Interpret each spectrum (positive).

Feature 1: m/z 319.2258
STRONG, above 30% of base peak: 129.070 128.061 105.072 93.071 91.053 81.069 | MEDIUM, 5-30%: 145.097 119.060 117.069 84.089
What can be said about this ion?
Small ions: 93.071 C7H9+. No formula scored well. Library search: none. tR 3.4 min.

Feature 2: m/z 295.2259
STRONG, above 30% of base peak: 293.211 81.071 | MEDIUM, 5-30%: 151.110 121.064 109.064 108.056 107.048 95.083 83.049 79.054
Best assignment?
Fragments: 109.064 C7H9O+, 81.071 C6H9+. Likely formula C18H30O3 ([M+H]+, ion C18H31O3+). (p = 0.73). tR 3.3 min.
Possible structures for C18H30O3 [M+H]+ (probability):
  7% 8-(5-hexylfuran-2-yl)octanoic acid, CCCCCCc1ccc(CCCCCCCC(=O)O)o1
  3% colneleic acid, CCCCCC=CC=COC=CCCCCCCC(=O)O
  90% other

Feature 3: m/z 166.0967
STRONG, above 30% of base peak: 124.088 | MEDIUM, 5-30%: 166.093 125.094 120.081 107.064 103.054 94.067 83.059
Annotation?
Ion formula probably C8H12N3O+. tR 4.3 min.

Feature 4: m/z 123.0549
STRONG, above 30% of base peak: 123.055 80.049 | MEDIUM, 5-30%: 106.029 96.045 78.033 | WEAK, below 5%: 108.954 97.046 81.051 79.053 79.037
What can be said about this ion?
Mass differences fit HCN to 96.045, HNCO to 80.049, CH3NO to 78.033. Fragments: 106.029 C6H4NO+, 96.045 C5H6NO+, 80.049 C5H6N+, 78.033 C5H4N+. Likely Nicotinamide, NC(=O)c1cccnc1 (C6H6N2O, [M+H]+). Likely class: Pyridines and derivatives. (p = 0.79). tR 3.8 min.
Possible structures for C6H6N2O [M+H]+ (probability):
  79% Nicotinamide, NC(=O)c1cccnc1
  21% other

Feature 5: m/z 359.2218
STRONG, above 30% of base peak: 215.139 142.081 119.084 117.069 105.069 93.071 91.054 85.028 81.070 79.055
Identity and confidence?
Fragment formulas: 105.069 C8H9+, 93.071 C7H9+, 91.054 C7H7+, 85.028 C4H5O2+, 81.070 C6H9+, 79.055 C6H7+. Likely formula C22H30O4 ([M+H]+, ion C22H31O4+). (p = 0.85). tR 3.1 min.
Possible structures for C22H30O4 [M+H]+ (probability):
  48% Canrenoic acid, CC12CCC(=O)C=C1C=CC1C2CCC2(C)C1CCC2(O)CCC(=O)O
  4% 13-epi-13-J4-NeuroP, CCC1C(=O)C=CC1C=CC(O)CC=CCC=CCC=CCCC(=O)O
  4% 4-epi-4-A4-NeuroP, CCC=CCC=CCC=CCC1C=CC(=O)C1C=CC(O)CCC(=O)O
  44% other

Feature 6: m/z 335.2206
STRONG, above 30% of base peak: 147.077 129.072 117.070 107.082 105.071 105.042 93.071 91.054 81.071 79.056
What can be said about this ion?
Fragment formulas: 105.071 C8H9+, 91.054 C7H7+, 79.056 C6H7+. The ion is C20H31O4+. tR 3.1 min.

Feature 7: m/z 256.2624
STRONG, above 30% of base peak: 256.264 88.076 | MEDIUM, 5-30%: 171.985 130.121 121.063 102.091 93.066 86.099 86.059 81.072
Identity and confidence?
The ion is C16H34NO+. A better scan would help confirm this. tR 3.9 min.

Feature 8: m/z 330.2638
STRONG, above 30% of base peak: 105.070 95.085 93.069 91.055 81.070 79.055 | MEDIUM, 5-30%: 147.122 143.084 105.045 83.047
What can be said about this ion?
Fragment formulas: 93.069 C7H9+, 91.055 C7H7+, 81.070 C6H9+, 79.055 C6H7+. Ion formula probably C18H36NO4+. (p = 0.84). tR 3.2 min.

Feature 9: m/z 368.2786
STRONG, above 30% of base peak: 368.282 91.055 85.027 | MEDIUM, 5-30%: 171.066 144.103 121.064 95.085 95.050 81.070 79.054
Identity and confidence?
Assigned ions: 121.064 C8H9O+, 95.085 C7H11+, 95.050 C6H7O+, 91.055 C7H7+, 85.027 C4H5O2+, 81.070 C6H9+. Ion formula probably C21H38NO4+. Likely class: Fatty Acyls. (p = 0.85). tR 2.9 min.

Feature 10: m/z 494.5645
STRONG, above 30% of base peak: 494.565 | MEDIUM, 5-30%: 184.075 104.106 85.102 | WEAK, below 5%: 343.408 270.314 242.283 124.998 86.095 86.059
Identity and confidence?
Small ions: 104.106 C5H14NO+, 86.059 C4H8NO+, 85.102 C6H13+. Commonly read as 104.106 (choline), though other structures fit. No formula scored well. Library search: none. tR 4.6 min.

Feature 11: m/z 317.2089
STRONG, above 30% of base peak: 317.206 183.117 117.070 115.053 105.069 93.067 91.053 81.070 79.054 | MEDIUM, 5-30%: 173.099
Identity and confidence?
Small ions: 117.070 C9H9+, 81.070 C6H9+. Formula candidates: C15H29N2O5+ (82% of fragment height). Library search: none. tR 3.6 min.

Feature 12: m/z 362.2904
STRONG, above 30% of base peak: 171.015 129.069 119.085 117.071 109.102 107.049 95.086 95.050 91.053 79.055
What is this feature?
Ion formula probably C19H40NO5+. This ion alone may not settle the call. (p = 0.84). tR 3.0 min.

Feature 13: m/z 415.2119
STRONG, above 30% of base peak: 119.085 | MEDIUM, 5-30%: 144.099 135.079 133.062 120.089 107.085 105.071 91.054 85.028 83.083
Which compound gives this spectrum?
Peaks explained: 119.085 C9H11+, 105.071 C8H9+. Likely formula C24H30O6 ([M+H]+, ion C24H31O6+). (p = 0.79). tR 3.8 min.
Possible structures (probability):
  20% Dimethyldibenzylidene sorbitol, Cc1ccc(C2OC3COC(c4ccc(C)c(C)c4)OC3C(C(O)CO)O2)cc1C as [M+H]+
  7% Gelomulide O, CC(=O)OC1CC(OC(C)=O)C2(C)C(CCC34OC3C3=C(C)C(=O)OC3CC42)C1(C)C as [M+H-H2O]+
  73% other

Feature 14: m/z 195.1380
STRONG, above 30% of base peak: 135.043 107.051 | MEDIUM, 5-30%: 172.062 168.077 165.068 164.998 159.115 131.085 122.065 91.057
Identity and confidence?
Fragments: 131.085 C10H11+, 107.051 C7H7O+. Ion formula probably C12H19O2+. Much of the strong signal is not assigned to this ion. tR 3.2 min.

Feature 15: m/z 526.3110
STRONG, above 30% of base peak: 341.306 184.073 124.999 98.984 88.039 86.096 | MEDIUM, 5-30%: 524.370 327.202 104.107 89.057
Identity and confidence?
Main product ions: 341.306 C21H41O3+, 184.073 C5H15NO4P+, 124.999 C2H6O4P+, 98.984 H4O4P+, 88.039 C3H6NO2+, 86.096 C5H12N+. A weak lead: PC 16:0;O, C24H48NO9P, [M+H]+. (p = 0.56). tR 3.8 min.

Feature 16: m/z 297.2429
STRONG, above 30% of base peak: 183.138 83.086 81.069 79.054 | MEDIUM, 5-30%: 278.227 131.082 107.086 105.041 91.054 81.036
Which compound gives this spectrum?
Formula candidates: C18H33O3+ (61% of fragment height). Assuming C18H33O3+: main product ions: 183.138 C11H19O2+, 83.086 C6H11+, 79.054 C6H7+. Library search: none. tR 3.7 min.

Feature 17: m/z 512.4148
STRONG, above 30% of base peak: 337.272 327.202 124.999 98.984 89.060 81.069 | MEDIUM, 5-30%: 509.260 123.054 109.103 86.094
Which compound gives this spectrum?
Small ions: 89.060 C4H9O2+. Commonly read as 89.060 (polyethylene glycol unit), though other structures fit. No formula scored well. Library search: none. tR 3.7 min.

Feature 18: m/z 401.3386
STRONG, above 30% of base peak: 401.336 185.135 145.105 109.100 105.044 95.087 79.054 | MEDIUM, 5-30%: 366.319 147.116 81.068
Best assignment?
Small ions: 95.087 C7H11+. No formula scored well. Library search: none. tR 4.3 min.

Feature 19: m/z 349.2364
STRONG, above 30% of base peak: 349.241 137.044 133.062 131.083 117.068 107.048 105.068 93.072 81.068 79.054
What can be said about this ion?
The ion is C21H33O4+. A better scan would help confirm this. Much of the strong signal is not assigned to this ion. tR 3.5 min.

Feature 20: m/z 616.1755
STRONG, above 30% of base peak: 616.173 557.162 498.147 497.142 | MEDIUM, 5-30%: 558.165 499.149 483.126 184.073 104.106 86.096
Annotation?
Small ions: 104.106 C5H14NO+, 86.096 C5H12N+. No formula scored well. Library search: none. tR 2.9 min.

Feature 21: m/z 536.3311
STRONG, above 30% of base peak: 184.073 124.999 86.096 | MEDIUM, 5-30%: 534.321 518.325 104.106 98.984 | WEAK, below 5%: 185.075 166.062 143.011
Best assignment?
Assigned ions: 184.073 C5H15NO4P+, 86.096 C5H12N+. Likely formula C26H50NO8P ([M+H]+, ion C26H51NO8P+). Likely class: Glycerophospholipids. (p = 0.99). tR 2.9 min.

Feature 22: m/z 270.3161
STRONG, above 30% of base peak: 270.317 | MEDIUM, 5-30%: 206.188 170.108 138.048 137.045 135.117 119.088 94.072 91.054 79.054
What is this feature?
Ion formula probably C18H40N+. A better scan would help confirm this. tR 3.5 min.

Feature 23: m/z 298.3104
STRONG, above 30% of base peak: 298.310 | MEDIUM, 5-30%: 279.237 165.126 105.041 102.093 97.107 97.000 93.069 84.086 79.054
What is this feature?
The ion is C19H40NO+. A better scan would help confirm this. tR 4.4 min.

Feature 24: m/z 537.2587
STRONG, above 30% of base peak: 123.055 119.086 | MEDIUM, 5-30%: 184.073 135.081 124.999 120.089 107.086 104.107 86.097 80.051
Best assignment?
Small ions: 119.086 C9H11+, 107.086 C8H11+, 86.097 C5H12N+. No formula scored well. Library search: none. tR 3.2 min.

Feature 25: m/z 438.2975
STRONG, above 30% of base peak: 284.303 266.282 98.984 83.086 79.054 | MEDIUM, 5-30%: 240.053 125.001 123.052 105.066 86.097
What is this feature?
Likely the lipid LPE O-16:1 (C21H44NO6P, [M+H]+). A better scan would help confirm this. (p = 0.75). tR 3.5 min.

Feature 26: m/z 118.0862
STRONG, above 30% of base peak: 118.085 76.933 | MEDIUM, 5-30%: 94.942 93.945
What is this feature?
Ion formula probably C5H12NO2+. A better scan would help confirm this. tR 3.9 min.

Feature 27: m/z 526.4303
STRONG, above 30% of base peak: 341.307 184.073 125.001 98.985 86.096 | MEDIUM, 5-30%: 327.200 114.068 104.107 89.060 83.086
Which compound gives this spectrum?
Small ions: 104.107 C5H14NO+, 89.060 C4H9O2+, 86.096 C5H12N+. Commonly read as 104.107 (choline), 89.060 (polyethylene glycol unit), though other structures fit. No formula scored well. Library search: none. tR 3.9 min.

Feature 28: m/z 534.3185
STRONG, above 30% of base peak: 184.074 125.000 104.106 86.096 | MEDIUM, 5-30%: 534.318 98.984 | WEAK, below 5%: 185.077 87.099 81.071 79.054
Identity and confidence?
Likely the lipid PC 18:2 (C26H48NO8P, [M+H]+). (p = 0.70). tR 3.0 min.

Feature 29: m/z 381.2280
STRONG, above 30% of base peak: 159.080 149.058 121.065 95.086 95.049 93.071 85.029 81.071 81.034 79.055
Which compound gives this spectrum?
Fragment formulas: 93.071 C7H9+, 81.071 C6H9+, 81.034 C5H5O+, 79.055 C6H7+. Likely formula C21H32O6 ([M+H]+, ion C21H33O6+). (p = 0.84). tR 2.9 min.

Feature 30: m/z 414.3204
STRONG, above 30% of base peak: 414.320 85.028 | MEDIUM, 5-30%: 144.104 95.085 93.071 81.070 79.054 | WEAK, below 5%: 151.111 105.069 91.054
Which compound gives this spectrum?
Fragment formulas: 95.085 C7H11+, 93.071 C7H9+, 85.028 C4H5O2+, 79.054 C6H7+. Ion formula probably C23H44NO5+. (p = 0.87). tR 3.0 min.

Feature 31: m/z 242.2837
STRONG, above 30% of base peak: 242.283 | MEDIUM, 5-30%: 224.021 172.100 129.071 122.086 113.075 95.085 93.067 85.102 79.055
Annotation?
Ion formula probably C16H36N+. tR 3.3 min.

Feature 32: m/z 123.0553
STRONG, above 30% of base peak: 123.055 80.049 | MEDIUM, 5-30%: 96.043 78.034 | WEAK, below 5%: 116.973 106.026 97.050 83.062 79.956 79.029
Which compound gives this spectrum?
Mass differences fit HCN to 96.043, HNCO to 80.049, CH3NO to 78.034. Main product ions: 96.043 C5H6NO+, 80.049 C5H6N+, 78.034 C5H4N+. Likely Nicotinamide, NC(=O)c1cccnc1 (C6H6N2O, [M+H]+). Likely class: Pyridines and derivatives. (p = 0.89). tR 4.3 min.
Possible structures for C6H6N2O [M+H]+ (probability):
  89% Nicotinamide, NC(=O)c1cccnc1
  11% other

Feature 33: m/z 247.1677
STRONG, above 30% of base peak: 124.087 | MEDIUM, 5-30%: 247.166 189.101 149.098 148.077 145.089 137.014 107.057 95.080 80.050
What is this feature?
The ion is C12H19N6+. A better scan would help confirm this. (p = 0.92). tR 4.1 min.

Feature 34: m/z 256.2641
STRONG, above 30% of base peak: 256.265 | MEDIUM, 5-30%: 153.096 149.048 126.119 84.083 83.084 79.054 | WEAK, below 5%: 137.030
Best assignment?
Ion formula probably C16H34NO+. A better scan would help confirm this. tR 4.3 min.

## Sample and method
Species: Mus musculus
Mass spectrometer: maXis
Study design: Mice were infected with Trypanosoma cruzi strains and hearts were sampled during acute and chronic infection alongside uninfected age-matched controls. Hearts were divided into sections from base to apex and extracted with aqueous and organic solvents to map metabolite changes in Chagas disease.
Material: heart tissue
Health: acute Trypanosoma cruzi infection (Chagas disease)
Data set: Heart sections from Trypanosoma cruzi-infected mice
